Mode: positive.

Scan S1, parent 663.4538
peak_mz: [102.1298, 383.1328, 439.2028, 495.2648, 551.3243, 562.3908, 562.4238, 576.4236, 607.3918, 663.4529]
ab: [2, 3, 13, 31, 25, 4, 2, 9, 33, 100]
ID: Tentative composition C42H64O4P+. The call may need more than this one scan. Retention time: 12.6 min.
Annotated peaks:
- m/z 439.2028 C26H32O4P+
- m/z 495.2648 C30H40O4P+
- m/z 607.3918 C38H56O4P+ loss of C4H8
- m/z 663.4529 C42H64O4P+ precursor
Possible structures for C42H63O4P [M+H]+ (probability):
- Tris(2,4-di-tert-butylphenyl)phosphate, CC(C)(C)c1ccc(OP(=O)(Oc2ccc(C(C)(C)C)cc2C(C)(C)C)Oc2ccc(C(C)(C)C)cc2C(C)(C)C)c(C(C)(C)C)c1 28%
- other 72%

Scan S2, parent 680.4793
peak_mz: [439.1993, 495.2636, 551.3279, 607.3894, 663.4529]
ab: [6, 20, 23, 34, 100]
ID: Likely Tris(2,4-di-tert-butylphenyl)phosphate, CC(C)(C)c1ccc(OP(=O)(Oc2ccc(C(C)(C)C)cc2C(C)(C)C)Oc2ccc(C(C)(C)C)cc2C(C)(C)C)c(C(C)(C)C)c1 or a close isomer (C42H63O4P, [M+NH4]+). Likely class: Organic phosphoric acids and derivatives. Retention time: 12.7 min.
Annotated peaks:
- m/z 551.3279 C34H48O4P+
- m/z 607.3894 C38H56O4P+ loss of C4H11N
- m/z 663.4529 C42H64O4P+ loss of NH3
Possible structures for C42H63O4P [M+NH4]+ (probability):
- Tris(2,4-di-tert-butylphenyl)phosphate, CC(C)(C)c1ccc(OP(=O)(Oc2ccc(C(C)(C)C)cc2C(C)(C)C)Oc2ccc(C(C)(C)C)cc2C(C)(C)C)c(C(C)(C)C)c1 36%
- other 64%

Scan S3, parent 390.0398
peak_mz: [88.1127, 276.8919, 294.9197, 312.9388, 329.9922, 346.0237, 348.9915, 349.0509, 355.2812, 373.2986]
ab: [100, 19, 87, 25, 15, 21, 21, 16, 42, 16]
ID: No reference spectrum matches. No formula scored well. Fragments with one fitting formula: 88.1127 C5H14N+. Retention time: 13.5 min.

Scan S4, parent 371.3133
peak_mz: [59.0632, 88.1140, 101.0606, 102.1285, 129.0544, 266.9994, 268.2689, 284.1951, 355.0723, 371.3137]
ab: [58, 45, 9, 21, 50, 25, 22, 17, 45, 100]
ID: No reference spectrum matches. No formula scored well. Fragments with one fitting formula: 102.1285 C6H16N+, 101.0606 C5H9O2+. Retention time: 14.5 min.

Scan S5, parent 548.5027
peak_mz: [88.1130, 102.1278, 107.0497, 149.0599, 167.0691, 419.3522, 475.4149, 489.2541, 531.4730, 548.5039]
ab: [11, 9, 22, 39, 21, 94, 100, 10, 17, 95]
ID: Likely Irganox 1076, CCCCCCCCCCCCCCCCCCOC(=O)CCc1cc(C(C)(C)C)c(O)c(C(C)(C)C)c1 or a close isomer (C35H62O3, [M+NH4]+). Retention time: 14.6 min.
Annotated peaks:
- m/z 107.0497 C7H7O+
- m/z 149.0599 C9H9O2+
- m/z 419.3522 C27H47O3+
- m/z 475.4149 C31H55O3+ loss of C4H11N
- m/z 548.5039 C35H66NO3+ precursor
Possible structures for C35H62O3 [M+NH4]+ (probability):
- Irganox 1076, CCCCCCCCCCCCCCCCCCOC(=O)CCc1cc(C(C)(C)C)c(O)c(C(C)(C)C)c1 38%
- octadecyl 3-(2,3-ditert-butyl-4-hydroxyphenyl)propanoate, CCCCCCCCCCCCCCCCCCOC(=O)CCc1ccc(O)c(C(C)(C)C)c1C(C)(C)C 3%
- other 59%

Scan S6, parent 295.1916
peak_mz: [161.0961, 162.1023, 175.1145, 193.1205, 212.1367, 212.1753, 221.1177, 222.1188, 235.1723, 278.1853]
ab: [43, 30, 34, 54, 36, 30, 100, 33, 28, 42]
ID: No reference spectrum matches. No formula scored well. Losses from the precursor: C2H4O2 to 235.1723. Fragments with one fitting formula: 162.1023 C9H12N3+. Retention time: 15.2 min.

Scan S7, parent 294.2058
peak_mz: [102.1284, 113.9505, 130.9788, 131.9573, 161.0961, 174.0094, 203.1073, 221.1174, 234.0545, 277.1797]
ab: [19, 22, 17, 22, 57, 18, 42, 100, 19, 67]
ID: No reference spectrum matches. Formula candidates: C17H28NO3+ (44% of fragment height). If C17H28NO3+: assigned ions: 277.1797 C17H25O3+, 221.1174 C13H17O3+, 161.0961 C11H13O+, 102.1284 C6H16N+. Losses from the precursor: NH3 to 277.1797. Retention time: 17.0 min.

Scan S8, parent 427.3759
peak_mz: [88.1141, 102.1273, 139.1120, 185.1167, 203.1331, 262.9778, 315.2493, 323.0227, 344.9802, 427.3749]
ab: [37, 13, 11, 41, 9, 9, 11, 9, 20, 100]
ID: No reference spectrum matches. No formula scored well. Fragments with one fitting formula: 102.1273 C6H16N+. Retention time: 17.3 min.

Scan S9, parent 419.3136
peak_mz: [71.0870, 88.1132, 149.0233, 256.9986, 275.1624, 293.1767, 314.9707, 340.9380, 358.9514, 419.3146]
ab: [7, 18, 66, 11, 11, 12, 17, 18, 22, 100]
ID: Composition C26H43O4+; not identified further. A better scan would help confirm this. Retention time: 17.6 min.

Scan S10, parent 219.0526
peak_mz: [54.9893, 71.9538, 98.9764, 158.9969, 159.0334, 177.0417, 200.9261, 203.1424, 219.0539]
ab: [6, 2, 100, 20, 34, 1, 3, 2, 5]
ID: Reads as metal adduct ion. Retention time: 17.8 min.

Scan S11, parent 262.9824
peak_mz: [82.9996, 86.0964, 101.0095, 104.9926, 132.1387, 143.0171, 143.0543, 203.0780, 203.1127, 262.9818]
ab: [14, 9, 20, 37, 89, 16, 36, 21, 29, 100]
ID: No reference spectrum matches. No formula scored well. Retention time: 17.8 min.

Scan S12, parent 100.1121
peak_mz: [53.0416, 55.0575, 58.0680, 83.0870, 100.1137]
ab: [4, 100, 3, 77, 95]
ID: Composition C6H14N+; not identified further. Retention time: 17.8 min.

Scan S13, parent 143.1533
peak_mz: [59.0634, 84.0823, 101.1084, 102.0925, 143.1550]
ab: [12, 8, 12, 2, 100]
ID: Ion C8H19N2+, likely [M+H]+ of C8H18N2; structure open. Retention time: 17.8 min.

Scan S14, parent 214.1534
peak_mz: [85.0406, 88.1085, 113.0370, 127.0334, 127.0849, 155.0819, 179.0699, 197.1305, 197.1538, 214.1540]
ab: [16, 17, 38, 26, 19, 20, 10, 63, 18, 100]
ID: Tentative composition C10H20N3O2+. A better scan would help confirm this. Retention time: 17.8 min.

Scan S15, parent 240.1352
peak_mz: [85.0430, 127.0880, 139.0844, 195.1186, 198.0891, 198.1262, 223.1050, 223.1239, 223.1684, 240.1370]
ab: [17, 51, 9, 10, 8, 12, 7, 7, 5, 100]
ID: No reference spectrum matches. No formula scored well. Losses from the precursor: C2H2O to 198.1262, C3H6 to 198.0891. Retention time: 17.9 min.

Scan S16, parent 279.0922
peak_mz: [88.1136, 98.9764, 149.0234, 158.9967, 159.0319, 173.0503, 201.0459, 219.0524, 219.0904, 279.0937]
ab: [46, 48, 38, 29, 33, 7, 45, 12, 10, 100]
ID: Composition C18H16OP+; not identified further. Some main peaks are unassigned, so the spectrum may be mixed. Retention time: 17.9 min.

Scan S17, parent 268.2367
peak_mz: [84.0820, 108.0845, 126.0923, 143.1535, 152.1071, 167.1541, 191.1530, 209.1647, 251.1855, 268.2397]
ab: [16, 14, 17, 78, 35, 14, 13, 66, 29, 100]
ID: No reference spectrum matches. No formula scored well. Losses from the precursor: C3H9N to 209.1647. Fragments with one fitting formula: 167.1541 C10H19N2+. Retention time: 17.9 min.

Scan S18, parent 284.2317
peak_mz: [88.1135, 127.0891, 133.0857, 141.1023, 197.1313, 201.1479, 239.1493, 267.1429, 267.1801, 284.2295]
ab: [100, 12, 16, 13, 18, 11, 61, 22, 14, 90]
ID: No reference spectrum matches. No formula scored well. Retention time: 18.0 min.

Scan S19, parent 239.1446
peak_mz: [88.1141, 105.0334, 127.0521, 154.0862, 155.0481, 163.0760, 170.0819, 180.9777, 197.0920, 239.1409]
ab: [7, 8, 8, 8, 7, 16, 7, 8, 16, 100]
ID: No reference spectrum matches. No formula scored well. Retention time: 18.0 min.

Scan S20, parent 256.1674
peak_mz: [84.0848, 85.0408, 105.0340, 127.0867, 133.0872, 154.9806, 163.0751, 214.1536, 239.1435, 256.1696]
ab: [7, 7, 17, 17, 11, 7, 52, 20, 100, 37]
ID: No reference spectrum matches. No formula scored well. Fragments with one fitting formula: 133.0872 C6H13O3+, 85.0408 C3H5N2O+. Retention time: 18.0 min.

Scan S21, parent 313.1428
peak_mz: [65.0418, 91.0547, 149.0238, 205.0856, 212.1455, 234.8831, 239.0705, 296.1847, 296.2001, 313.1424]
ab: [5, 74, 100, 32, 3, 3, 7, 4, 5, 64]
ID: Likely Benzyl butyl phthalate, CCCCOC(=O)c1ccccc1C(=O)OCc1ccccc1 or a close isomer (C19H20O4, [M+H]+). Retention time: 18.0 min.
Annotated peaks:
- m/z 91.0547 C7H7+
- m/z 149.0238 C8H5O3+
- m/z 205.0856 C12H13O3+
- m/z 239.0705 C15H11O3+ loss of C4H10O
- m/z 313.1424 C19H21O4+ precursor
Possible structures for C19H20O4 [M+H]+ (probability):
- Benzyl butyl phthalate, CCCCOC(=O)c1ccccc1C(=O)OCc1ccccc1 44%
- other 56%

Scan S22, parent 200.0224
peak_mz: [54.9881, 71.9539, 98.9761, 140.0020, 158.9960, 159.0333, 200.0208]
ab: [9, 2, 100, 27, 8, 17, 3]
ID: Likely calcium adduct ion: CaC6H10NO4+. Retention time: 18.0 min.

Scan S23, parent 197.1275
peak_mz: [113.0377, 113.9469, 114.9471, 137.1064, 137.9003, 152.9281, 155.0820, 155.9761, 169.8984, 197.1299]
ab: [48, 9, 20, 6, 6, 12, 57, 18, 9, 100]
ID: Tentative composition C10H17N2O2+. A better scan would help confirm this. Retention time: 18.1 min.

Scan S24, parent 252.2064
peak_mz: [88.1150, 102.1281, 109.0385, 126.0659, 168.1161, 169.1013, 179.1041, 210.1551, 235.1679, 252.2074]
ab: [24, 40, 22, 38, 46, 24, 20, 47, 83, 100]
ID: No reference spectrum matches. No formula scored well. Fragments with one fitting formula: 126.0659 C5H8N3O+, 102.1281 C6H16N+. Retention time: 18.1 min.

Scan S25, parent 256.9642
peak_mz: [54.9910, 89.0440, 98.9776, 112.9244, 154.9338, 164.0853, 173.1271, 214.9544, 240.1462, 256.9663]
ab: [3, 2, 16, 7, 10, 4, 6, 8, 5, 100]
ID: Reads as inorganic or metal-containing ion. Retention time: 18.1 min.

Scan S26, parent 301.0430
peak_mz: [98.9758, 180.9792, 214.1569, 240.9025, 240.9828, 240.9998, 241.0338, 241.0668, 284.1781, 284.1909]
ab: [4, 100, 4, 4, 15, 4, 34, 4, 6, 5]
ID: Reads as inorganic or metal-containing ion. Retention time: 18.1 min.

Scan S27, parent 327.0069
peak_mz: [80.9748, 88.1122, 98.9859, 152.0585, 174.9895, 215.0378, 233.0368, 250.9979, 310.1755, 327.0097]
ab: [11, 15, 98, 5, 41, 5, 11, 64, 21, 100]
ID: Composition C9H19Cl3O4P+; not identified further. A better scan would help confirm this. Retention time: 18.1 min.

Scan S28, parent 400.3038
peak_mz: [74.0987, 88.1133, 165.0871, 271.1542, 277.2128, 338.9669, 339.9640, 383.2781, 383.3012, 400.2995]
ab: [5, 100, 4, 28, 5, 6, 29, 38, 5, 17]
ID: Tentative composition C22H42NO5+. A better scan would help confirm this. Retention time: 18.1 min.

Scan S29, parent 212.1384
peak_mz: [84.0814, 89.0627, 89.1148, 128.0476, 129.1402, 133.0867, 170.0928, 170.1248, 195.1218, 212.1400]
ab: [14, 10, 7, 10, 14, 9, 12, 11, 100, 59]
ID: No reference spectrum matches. No formula scored well. Losses from the precursor: C3H6 to 170.0928. Fragments with one fitting formula: 133.0867 C6H13O3+, 84.0814 C5H10N+. Retention time: 18.2 min.

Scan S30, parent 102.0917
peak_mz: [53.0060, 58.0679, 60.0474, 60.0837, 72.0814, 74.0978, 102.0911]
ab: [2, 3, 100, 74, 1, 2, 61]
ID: Tentative composition C5H12NO+. Retention time: 18.2 min.

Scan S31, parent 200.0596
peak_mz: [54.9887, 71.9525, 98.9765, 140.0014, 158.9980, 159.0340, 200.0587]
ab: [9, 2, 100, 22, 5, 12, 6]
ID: Likely calcium adduct ion: CaC7H14NO3+. Retention time: 18.2 min.

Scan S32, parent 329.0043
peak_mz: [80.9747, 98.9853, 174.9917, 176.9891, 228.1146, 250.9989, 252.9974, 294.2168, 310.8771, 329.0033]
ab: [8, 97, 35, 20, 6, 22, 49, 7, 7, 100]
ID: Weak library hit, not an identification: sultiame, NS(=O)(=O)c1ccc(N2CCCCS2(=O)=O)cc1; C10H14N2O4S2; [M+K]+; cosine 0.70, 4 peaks. Formula candidates: C6H11N4O8P2+ (64% of fragment height). Retention time: 18.3 min.

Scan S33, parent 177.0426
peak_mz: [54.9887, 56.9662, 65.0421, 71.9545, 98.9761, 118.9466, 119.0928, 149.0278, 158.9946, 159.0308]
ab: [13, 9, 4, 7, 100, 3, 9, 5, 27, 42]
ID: Reads as metal adduct ion. Retention time: 18.3 min.

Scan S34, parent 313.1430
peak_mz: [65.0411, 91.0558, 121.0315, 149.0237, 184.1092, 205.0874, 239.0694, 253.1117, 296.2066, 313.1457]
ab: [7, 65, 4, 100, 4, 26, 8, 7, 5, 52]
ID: [M+H]+ of C19H20O4; a weak lead is Benzyl butyl phthalate, CCCCOC(=O)c1ccccc1C(=O)OCc1ccccc1 or something close to it. The call may need more than this one scan. Retention time: 18.3 min.
Annotated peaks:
- m/z 149.0237 C8H5O3+
- m/z 205.0874 C12H13O3+
- m/z 313.1457 C19H21O4+ precursor
Possible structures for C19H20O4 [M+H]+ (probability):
- Benzyl butyl phthalate, CCCCOC(=O)c1ccccc1C(=O)OCc1ccccc1 54%
- other 46%

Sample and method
Source: Mus musculus
This injection: genotype: db/db; enos background: +/+; health: diabetic; material: kidney
Data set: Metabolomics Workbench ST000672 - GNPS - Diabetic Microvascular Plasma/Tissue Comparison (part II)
